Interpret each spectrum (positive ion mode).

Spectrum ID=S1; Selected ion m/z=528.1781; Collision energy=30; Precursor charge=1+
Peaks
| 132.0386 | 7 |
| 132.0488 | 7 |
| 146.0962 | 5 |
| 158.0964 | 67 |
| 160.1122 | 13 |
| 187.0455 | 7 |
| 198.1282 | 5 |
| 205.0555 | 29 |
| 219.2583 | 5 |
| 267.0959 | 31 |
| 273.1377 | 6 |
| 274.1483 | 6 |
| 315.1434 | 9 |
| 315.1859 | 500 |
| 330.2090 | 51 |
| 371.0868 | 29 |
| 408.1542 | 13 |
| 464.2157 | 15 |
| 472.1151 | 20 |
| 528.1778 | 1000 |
Fragments with one fitting formula: 158.0964 C11H12N+. Formula candidates: C24H31N3NaO7S+ (89% of fragment height). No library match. RT = 76 s

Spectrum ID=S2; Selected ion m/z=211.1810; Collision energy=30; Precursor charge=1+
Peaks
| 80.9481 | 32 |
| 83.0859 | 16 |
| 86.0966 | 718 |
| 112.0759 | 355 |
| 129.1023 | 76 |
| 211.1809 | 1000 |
Likely N-cyclohexylpiperidine-1-carboxamide, O=C(NC1CCCCC1)N1CCCCC1 (C12H22N2O, [M+H]+). RT = 37 s.
Ranked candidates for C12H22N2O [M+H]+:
  N-cyclohexylpiperidine-1-carboxamide, O=C(NC1CCCCC1)N1CCCCC1: 0.72
  not listed: 0.28
Peak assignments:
  211.1809: C12H23N2O+ (precursor)
  129.1023: C6H13N2O+ (*NC(=O)N1CCCCC1)
  112.0759: C6H10NO+ (*C(=O)N1CCCCC1)
  86.0966: C5H12N+ (*N1CCCCC1)

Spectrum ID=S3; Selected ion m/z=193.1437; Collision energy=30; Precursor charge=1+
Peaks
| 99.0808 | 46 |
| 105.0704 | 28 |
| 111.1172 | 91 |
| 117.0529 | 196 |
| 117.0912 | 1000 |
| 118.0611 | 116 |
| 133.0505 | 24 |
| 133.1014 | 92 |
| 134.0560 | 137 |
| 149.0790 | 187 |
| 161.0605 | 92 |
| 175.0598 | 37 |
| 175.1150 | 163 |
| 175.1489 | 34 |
Ion formula probably C9H21O4+. RT = 27 s.
Peak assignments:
  117.0912: C6H13O2+ (loss of C3H8O2)
  111.1172: C8H15+ (loss of CH6O4)
  99.0808: C6H11O+ (loss of C3H10O3)

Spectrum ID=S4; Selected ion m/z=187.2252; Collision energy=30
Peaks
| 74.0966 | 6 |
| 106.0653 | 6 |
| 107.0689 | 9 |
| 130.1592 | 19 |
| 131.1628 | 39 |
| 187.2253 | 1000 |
Composition C12H28N+; not identified further. The selected precursor is its M+1 isotope peak. RT = 29 s

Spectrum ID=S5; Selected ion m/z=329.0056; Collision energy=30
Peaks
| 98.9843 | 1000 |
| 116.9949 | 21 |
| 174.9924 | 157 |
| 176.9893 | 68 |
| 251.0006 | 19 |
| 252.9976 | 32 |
Ion formula probably C9H19Cl3O4P+. The selected precursor is its M+2 isotope peak. RT = 38 s

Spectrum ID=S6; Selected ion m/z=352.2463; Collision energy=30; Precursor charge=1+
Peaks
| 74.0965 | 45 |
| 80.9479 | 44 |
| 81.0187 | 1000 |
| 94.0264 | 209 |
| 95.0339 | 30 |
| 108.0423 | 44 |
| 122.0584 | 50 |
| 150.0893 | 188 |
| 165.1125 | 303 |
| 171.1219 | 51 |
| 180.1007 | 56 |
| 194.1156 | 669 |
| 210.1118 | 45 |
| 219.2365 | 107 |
C18H35NNaO4+; most likely C18H35NO4 as [M+Na]+. No structure assigned. RT = 98 s.
Ranked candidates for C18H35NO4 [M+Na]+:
  CCCCCCCCC1OOC(CCCCCCCC(N)=O)O1 (in silico): 0.19
  not listed: 0.81
Peak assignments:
  194.1156: C9H17NNaO2+
  180.1007: C8H15NNaO2+
  165.1125: C7H17O4+
  150.0893: C7H13NNaO+
  122.0584: C5H9NNaO+
  108.0423: C4H7NNaO+
  94.0264: C3H5NNaO+
  81.0187: CH5O4+
  74.0965: C4H12N+

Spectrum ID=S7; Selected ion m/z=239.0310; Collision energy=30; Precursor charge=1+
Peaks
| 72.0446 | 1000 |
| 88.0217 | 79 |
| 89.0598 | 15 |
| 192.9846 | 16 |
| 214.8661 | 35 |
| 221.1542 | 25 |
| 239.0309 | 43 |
Formula candidates: C10H11N2OS2+ (68% of fragment height). Top candidate: [M+H]+ of C10H10N2OS2. Under C10H11N2OS2+: peaks explained: 88.0217 C3H6NS+, 72.0446 C3H6NO+. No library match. RT = 38 s

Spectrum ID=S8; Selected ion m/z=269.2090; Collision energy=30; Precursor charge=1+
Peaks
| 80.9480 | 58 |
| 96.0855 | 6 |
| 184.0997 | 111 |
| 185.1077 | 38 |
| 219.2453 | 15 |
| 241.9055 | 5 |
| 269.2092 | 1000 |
Composition C14H30NaO3+; not identified further. Another ion of the same compound would help confirm this. RT = 74 s

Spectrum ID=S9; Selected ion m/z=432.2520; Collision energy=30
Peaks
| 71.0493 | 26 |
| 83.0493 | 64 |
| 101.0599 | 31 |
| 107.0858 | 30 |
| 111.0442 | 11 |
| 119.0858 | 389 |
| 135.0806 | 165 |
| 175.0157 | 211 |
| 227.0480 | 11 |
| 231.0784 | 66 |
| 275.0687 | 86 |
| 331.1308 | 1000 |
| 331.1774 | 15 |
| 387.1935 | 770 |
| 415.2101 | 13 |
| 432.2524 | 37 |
Losses from the precursor: C2H7N to 387.1935. Formula candidates: C21H39NO6P+ (96% of fragment height). Top candidate: [M+H]+ of C21H38NO6P. Under C21H39NO6P+: peaks explained: 387.1935 C19H32O6P+, 331.1308 C15H24O6P+, 275.0687 C11H16O6P+, 231.0784 C10H16O4P+, 175.0157 C6H8O4P+, 135.0806 C9H11O+, 119.0858 C9H11+, 83.0493 C5H7O+. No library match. The spectrum may be mixed. RT = 43 s

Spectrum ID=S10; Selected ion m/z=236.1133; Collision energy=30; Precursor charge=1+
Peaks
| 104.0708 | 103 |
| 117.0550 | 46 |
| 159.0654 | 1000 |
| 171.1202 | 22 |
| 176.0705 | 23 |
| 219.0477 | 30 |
Likely triacetin, CC(=O)OCC(COC(C)=O)OC(C)=O (C9H14O6, [M+NH4]+). RT = 29 s.
Ranked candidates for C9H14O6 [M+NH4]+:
  triacetin, CC(=O)OCC(COC(C)=O)OC(C)=O: 0.82
  1,1-diacetyloxypropan-2-yl acetate, CC(=O)OC(C)C(OC(C)=O)OC(C)=O: 0.04
  not listed: 0.14
Peak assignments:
  159.0654: C7H11O4+ (loss of C2H7NO2)
  117.0550: C5H9O3+

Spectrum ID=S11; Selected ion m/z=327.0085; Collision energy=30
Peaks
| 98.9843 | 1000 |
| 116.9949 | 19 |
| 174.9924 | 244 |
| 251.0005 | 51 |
Ion formula probably C9H19Cl3O4P+. RT = 38 s.
Ranked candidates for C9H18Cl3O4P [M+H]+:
  Tris(2-chloropropyl) phosphate, CC(Cl)COP(=O)(OCC(C)Cl)OCC(C)Cl: 0.39
  Tris(1-chloro-2-propyl)phosphate, CC(CCl)OP(=O)(OC(C)CCl)OC(C)CCl: 0.17
  bis(1-chloropropan-2-yl) 2-chloropropyl phosphate, CC(Cl)COP(=O)(OC(C)CCl)OC(C)CCl: 0.06
  1-chloropropan-2-yl bis(2-chloropropyl) phosphate, CC(Cl)COP(=O)(OCC(C)Cl)OC(C)CCl: 0.04
  Tris(3-chloropropyl) phosphate, O=P(OCCCCl)(OCCCCl)OCCCCl: 0.04
  not listed: 0.30

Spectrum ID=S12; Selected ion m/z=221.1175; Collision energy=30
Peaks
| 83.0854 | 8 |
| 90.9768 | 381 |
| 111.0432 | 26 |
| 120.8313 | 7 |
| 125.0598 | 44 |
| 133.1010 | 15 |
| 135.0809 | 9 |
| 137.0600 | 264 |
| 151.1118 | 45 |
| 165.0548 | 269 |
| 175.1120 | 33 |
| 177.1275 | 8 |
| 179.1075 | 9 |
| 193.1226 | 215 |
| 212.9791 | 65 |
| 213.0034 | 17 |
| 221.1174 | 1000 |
Composition C13H17O3+; not identified further. RT = 53 s.
Peak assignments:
  221.1174: C13H17O3+ (precursor)
  193.1226: C12H17O2+ (loss of CO)
  175.1120: C12H15O+ (loss of CH2O2)
  165.0548: C9H9O3+ (loss of C4H8)
  151.1118: C10H15O+ (loss of C3H2O2)
  137.0600: C8H9O2+ (loss of C5H8O)
  133.1010: C10H13+ (loss of C3H4O3)
  125.0598: C7H9O2+ (loss of C6H8O)
  111.0432: C6H7O2+

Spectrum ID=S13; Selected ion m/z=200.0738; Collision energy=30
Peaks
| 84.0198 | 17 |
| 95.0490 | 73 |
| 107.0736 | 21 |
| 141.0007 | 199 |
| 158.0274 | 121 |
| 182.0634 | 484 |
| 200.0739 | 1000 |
Ion formula probably C9H14NO2S+. RT = 5 s.
Peak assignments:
  200.0739: C9H14NO2S+ (precursor)
  182.0634: C9H12NOS+ (loss of H2O)
  158.0274: C6H8NO2S+ (loss of C3H6)
  141.0007: C6H5O2S+ (loss of C3H9N)
  95.0490: C6H7O+

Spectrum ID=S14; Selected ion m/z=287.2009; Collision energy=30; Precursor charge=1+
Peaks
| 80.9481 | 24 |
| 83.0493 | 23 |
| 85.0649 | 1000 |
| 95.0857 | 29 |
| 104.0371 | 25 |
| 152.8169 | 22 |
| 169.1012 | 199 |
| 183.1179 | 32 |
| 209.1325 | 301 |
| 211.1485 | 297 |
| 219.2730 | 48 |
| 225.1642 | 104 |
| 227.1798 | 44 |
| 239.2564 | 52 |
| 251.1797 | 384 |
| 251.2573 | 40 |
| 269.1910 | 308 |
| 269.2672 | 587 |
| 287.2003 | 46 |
C19H27O2+; most likely C19H26O2 as [M+H]+. No structure assigned. RT = 57 s.
Ranked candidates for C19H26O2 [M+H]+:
  CC12CCC3C(=CC=C4CC(O)CCC43C)C1CCC2=O: 0.07
  19-Nor-4-hydroxyabieta-8,11,13-trien-7-one, CC(C)c1ccc2c(c1)C(=O)CC1C(C)(O)CCCC21C: 0.04
  not listed: 0.89
Peak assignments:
  287.2003: C19H27O2+ (precursor)
  269.1910: C19H25O+ (loss of H2O)
  251.1797: C19H23+ (loss of 2 H2O)
  227.1798: C17H23+ (loss of C2H4O2)
  225.1642: C17H21+ (loss of C2H6O2)
  211.1485: C16H19+ (loss of C3H8O2)
  209.1325: C16H17+ (loss of C3H10O2)
  169.1012: C13H13+
  85.0649: C5H9O+

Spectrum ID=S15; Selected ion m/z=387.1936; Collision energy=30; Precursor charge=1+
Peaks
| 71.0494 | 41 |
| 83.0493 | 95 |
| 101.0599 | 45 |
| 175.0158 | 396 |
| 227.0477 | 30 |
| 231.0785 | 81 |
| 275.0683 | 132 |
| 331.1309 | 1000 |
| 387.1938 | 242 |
Ion formula probably C21H27N2O5+. RT = 43 s

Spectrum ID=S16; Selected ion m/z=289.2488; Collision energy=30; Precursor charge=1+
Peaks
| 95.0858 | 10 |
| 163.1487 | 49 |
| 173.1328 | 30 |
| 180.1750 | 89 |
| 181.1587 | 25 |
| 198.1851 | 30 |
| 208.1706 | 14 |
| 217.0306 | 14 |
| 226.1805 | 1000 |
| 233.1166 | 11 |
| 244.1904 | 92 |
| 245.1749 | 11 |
Ion formula probably C15H33N2O3+. RT = 30 s.
Peak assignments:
  244.1904: C13H26NO3+ (loss of C2H7N)
  226.1805: C13H24NO2+ (loss of C2H9NO)
  180.1750: C12H22N+
  163.1487: C12H19+

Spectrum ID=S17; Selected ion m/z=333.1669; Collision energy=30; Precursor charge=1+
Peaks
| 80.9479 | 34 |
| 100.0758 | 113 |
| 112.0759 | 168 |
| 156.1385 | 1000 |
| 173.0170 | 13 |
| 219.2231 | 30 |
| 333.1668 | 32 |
Formula candidates: C15H29N2O2S2+ (84% of fragment height). Top candidate: [M+H]+ of C15H28N2O2S2. Under C15H29N2O2S2+: fragments: 156.1385 C9H18NO+, 112.0759 C6H10NO+, 100.0758 C5H10NO+. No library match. RT = 80 s

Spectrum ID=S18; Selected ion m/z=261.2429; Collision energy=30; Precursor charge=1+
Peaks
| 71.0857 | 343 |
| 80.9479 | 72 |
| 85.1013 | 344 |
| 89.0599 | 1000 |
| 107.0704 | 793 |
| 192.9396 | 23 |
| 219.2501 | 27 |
Likely 2-(2-undecoxyethoxy)ethanol, CCCCCCCCCCCOCCOCCO or a close isomer (C15H32O3, [M+H]+). Likely class: Organooxygen compounds. RT = 92 s.
Ranked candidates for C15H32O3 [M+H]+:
  2-(2-undecoxyethoxy)ethanol, CCCCCCCCCCCOCCOCCO: 0.71
  not listed: 0.29
Peak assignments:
  107.0704: C4H11O3+
  85.1013: C6H13+
  71.0857: C5H11+

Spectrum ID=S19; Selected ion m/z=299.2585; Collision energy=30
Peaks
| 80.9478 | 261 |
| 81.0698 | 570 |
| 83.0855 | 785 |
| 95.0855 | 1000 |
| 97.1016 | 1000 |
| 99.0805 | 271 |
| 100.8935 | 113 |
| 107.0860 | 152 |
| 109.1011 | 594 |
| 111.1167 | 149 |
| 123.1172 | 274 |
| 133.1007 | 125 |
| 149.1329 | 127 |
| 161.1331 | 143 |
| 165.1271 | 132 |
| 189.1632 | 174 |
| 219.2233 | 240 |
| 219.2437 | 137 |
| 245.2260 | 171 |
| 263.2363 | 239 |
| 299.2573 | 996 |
C18H35O3+; most likely C18H34O3 as [M+H]+. No structure assigned. RT = 96 s.
Peak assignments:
  299.2573: C18H35O3+ (precursor)
  245.2260: C18H29+ (loss of 3 H2O)
  161.1331: C12H17+
  149.1329: C11H17+
  133.1007: C10H13+
  123.1172: C9H15+
  111.1167: C8H15+
  109.1011: C8H13+
  107.0860: C8H11+
  99.0805: C6H11O+
  97.1016: C7H13+
  95.0855: C7H11+
  83.0855: C6H11+
  81.0698: C6H9+

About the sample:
Sample origin: Arabidopsis thaliana
MS platform: Thermo Q Exactive HF hybrid Orbitrap
Material: plant tissue
Method: lipidomics, CSH C18, positive mode
Title: Arabidopsis Nit1 knockout metabolomics
Repository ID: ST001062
